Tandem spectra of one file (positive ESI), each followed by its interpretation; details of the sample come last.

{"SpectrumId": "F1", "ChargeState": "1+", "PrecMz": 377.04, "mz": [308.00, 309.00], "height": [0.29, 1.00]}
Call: Likely inorganic or metal-containing ion. This scan alone may not settle the call. RT = 13.4 min Collision energy 35.

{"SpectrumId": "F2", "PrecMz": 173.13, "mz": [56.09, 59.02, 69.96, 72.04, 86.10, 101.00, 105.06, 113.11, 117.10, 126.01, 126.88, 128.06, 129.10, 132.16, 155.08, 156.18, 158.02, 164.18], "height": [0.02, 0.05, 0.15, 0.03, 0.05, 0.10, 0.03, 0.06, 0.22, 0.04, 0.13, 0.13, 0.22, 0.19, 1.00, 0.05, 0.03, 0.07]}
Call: Best ion formula, uncertain: C8H17N2O2+. Another ion of the same compound would help confirm this. RT = 12.2 min Collision energy 35.

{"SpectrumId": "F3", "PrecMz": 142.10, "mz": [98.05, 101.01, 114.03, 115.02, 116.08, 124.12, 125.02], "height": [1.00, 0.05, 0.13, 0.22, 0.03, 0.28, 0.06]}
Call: Best ion formula, uncertain: C6H12N3O+. This scan alone may not settle the call. RT = 13.5 min Collision energy 35.

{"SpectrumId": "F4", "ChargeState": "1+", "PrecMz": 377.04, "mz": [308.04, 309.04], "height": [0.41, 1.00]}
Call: Likely inorganic or metal-containing ion. This scan alone may not settle the call. RT = 12.9 min Collision energy 35.

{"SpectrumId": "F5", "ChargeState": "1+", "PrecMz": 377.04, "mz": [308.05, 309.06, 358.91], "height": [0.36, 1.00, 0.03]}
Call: Likely inorganic or metal-containing ion. This scan alone may not settle the call. RT = 13.3 min Collision energy 35.

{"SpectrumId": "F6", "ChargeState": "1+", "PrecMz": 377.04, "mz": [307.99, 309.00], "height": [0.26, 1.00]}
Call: Likely inorganic or metal-containing ion. This scan alone may not settle the call. RT = 13.2 min Collision energy 35.

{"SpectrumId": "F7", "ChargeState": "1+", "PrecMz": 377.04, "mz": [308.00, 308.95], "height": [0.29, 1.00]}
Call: Likely inorganic or metal-containing ion. This scan alone may not settle the call. RT = 12.8 min Collision energy 35.

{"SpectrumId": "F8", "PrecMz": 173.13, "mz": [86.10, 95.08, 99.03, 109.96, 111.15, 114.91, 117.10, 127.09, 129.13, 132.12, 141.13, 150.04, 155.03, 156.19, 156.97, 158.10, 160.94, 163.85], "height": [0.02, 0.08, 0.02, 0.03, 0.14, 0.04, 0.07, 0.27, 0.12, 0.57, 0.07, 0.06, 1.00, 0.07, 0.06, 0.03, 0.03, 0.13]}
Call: Best ion formula, uncertain: C8H17N2O2+. Another ion of the same compound would help confirm this. RT = 11.9 min Collision energy 35.

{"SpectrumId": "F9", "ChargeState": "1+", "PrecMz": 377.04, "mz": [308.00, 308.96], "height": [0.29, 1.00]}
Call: Likely inorganic or metal-containing ion. This scan alone may not settle the call. RT = 13.3 min Collision energy 35.

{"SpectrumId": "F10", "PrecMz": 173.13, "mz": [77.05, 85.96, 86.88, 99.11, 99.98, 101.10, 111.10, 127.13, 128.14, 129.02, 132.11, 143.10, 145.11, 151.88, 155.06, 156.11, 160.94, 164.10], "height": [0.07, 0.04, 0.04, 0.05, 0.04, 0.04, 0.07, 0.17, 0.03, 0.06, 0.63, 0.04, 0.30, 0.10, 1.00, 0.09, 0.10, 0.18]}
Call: Best ion formula, uncertain: C8H17N2O2+. Another ion of the same compound would help confirm this. RT = 12.2 min Collision energy 35.

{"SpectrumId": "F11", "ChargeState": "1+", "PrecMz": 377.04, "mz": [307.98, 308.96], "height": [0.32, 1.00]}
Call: Likely inorganic or metal-containing ion. This scan alone may not settle the call. RT = 12.7 min Collision energy 35.

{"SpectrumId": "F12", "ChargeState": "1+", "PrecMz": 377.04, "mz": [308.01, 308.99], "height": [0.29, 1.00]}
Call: Likely inorganic or metal-containing ion. This scan alone may not settle the call. RT = 12.8 min Collision energy 35.

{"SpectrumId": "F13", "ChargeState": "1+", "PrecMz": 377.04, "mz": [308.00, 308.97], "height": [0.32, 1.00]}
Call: Likely inorganic or metal-containing ion. This scan alone may not settle the call. RT = 13.0 min Collision energy 35.

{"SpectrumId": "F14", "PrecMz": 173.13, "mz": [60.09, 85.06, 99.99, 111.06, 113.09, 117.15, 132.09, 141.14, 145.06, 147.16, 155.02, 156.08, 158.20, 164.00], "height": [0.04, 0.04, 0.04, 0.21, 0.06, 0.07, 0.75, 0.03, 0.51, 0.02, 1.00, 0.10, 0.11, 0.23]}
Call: Best ion formula, uncertain: C8H17N2O2+. Another ion of the same compound would help confirm this. RT = 11.9 min Collision energy 35.

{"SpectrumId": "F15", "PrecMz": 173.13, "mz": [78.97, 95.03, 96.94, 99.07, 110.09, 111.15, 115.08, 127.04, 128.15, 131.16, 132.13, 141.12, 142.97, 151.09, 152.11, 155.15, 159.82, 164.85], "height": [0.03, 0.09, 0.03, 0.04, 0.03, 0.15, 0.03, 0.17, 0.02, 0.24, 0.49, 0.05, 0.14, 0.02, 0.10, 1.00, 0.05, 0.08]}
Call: Best ion formula, uncertain: C8H17N2O2+. Another ion of the same compound would help confirm this. RT = 12.0 min Collision energy 35.

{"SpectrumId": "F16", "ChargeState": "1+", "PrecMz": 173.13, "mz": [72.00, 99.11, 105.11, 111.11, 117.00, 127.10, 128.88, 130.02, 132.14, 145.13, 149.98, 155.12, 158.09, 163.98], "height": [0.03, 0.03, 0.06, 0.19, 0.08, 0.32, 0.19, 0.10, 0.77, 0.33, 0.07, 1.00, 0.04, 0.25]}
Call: Best ion formula, uncertain: C8H17N2O2+. Another ion of the same compound would help confirm this. RT = 12.3 min Collision energy 35.

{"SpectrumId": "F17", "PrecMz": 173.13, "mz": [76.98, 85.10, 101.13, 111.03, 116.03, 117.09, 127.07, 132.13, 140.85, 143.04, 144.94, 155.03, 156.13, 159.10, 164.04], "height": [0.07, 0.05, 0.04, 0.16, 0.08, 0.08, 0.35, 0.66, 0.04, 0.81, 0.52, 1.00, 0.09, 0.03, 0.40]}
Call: Best ion formula, uncertain: C8H17N2O2+. Another ion of the same compound would help confirm this. RT = 11.9 min Collision energy 35.

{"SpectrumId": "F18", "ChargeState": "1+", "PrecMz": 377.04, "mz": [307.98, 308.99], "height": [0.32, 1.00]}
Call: Likely inorganic or metal-containing ion. This scan alone may not settle the call. RT = 13.0 min Collision energy 35.

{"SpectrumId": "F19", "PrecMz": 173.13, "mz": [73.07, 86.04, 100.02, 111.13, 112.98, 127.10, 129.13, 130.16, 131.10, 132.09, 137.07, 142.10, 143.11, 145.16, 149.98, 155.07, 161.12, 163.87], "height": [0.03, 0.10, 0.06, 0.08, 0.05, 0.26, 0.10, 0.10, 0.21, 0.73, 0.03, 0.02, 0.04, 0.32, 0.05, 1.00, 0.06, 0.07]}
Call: Best ion formula, uncertain: C8H17N2O2+. Another ion of the same compound would help confirm this. RT = 12.3 min Collision energy 35.

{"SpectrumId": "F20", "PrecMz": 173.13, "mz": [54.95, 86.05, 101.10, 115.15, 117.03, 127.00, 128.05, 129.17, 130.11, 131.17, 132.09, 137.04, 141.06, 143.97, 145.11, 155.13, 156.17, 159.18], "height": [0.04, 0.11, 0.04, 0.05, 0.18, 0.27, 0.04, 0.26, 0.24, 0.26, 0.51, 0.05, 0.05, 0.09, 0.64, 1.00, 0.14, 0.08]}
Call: Best ion formula, uncertain: C8H17N2O2+. Another ion of the same compound would help confirm this. RT = 12.1 min Collision energy 35.

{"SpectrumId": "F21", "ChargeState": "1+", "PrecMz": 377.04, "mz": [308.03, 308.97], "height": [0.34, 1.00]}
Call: Likely inorganic or metal-containing ion. This scan alone may not settle the call. RT = 12.9 min Collision energy 35.

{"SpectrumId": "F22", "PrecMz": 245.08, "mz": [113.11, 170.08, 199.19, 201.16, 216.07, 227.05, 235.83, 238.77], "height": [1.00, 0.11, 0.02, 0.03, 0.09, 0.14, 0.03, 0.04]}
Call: Best ion formula, uncertain: C9H13N2O6+. This scan alone may not settle the call. RT = 11.8 min Collision energy 35.

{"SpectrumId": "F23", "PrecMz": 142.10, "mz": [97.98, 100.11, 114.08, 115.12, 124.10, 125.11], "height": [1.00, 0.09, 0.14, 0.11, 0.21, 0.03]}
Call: Best ion formula, uncertain: C6H12N3O+. This scan alone may not settle the call. RT = 13.3 min Collision energy 35.

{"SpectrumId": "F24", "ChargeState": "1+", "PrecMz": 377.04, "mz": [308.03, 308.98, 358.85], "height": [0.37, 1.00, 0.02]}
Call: Likely inorganic or metal-containing ion. This scan alone may not settle the call. RT = 13.3 min Collision energy 35.

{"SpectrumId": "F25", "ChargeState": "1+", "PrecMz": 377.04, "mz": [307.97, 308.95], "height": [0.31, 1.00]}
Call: Likely inorganic or metal-containing ion. This scan alone may not settle the call. RT = 13.4 min Collision energy 35.

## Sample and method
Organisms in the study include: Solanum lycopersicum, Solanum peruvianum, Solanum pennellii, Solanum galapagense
MS platform: LTQ-FT (Thermo Fisher Scientific)
This injection: tissue: fruit; cultivar: LA0716; organism: Solanum pennellii
Title: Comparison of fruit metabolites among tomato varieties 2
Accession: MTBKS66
